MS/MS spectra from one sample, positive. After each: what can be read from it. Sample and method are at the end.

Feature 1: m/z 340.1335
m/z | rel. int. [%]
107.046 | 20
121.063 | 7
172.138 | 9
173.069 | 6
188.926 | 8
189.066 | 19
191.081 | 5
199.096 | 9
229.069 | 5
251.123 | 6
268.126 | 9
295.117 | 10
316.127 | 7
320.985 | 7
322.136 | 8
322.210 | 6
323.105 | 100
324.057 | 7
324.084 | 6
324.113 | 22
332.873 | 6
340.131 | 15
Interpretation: Ion formula probably C15H22N3O4S+. (p = 0.58). Retention 100 s.
Candidates for C15H21N3O4S [M+H]+, with the chance of each: 0.38 CC1(C)SC(CNC(=O)C(N)c2ccc(O)cc2)NC1C(=O)O; 0.62 none of these
Annotated peaks: m/z 107.046 C2H7N2O3+; m/z 189.066 C10H9N2O2+ (loss of C5H13NO2S); m/z 191.081 C10H11N2O2+ (loss of C5H11NO2S); m/z 199.096 C10H15O4+ (loss of C5H7N3S); m/z 229.069 C14H13OS+ (loss of CH9N3O3); m/z 323.105 C15H19N2O4S+ (loss of NH3); m/z 324.113 C15H20N2O4S+•; m/z 340.131 C15H22N3O4S+ (precursor)

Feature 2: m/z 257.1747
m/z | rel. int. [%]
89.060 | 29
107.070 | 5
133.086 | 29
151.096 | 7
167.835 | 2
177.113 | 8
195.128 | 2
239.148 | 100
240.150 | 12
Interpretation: By mass alone: 133.086 C6H13O3+, 89.060 C4H9O2+. Often a marker: 133.086 (polyethylene glycol unit), 89.060 (polyethylene glycol unit); isomers are possible. Retention 108 s.

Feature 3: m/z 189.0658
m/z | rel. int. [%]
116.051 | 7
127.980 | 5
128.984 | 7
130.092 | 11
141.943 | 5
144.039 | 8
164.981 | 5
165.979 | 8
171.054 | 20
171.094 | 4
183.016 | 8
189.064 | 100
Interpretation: Ion formula probably C10H9N2O2+. Retention 122 s.

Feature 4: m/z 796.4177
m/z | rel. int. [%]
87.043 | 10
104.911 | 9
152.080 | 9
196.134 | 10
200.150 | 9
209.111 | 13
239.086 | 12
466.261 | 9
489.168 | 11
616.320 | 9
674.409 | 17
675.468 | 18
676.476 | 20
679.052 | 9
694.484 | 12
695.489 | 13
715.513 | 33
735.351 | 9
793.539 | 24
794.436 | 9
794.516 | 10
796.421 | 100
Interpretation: By mass alone: 87.043 C4H7O2+. Retention 358 s.

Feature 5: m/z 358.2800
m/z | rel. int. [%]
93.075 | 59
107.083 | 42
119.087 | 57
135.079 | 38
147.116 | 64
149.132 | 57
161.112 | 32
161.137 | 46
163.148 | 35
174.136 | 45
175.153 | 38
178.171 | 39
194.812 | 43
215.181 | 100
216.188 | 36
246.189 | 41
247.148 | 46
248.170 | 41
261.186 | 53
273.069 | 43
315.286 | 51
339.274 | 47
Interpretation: By mass alone: 149.132 C11H17+, 147.116 C11H15+. Retention 465 s.

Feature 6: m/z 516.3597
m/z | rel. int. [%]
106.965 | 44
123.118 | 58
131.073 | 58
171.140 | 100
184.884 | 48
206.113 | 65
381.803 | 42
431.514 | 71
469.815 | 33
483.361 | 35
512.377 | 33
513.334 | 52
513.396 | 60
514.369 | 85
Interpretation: Ion formula probably C28H51O8+. What was isolated is the M+1 isotope of that ion. Retention 601 s.

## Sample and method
Source: Homo sapiens
MS platform: maXis
Preparation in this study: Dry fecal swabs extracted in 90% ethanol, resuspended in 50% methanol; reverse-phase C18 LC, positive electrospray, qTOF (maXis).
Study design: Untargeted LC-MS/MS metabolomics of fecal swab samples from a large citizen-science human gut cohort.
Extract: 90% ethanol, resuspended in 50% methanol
Material: feces
Clinical group: unhealthy (not otherwise specified)
Dataset: AmericanGut3K dataset
Keywords: Fecal
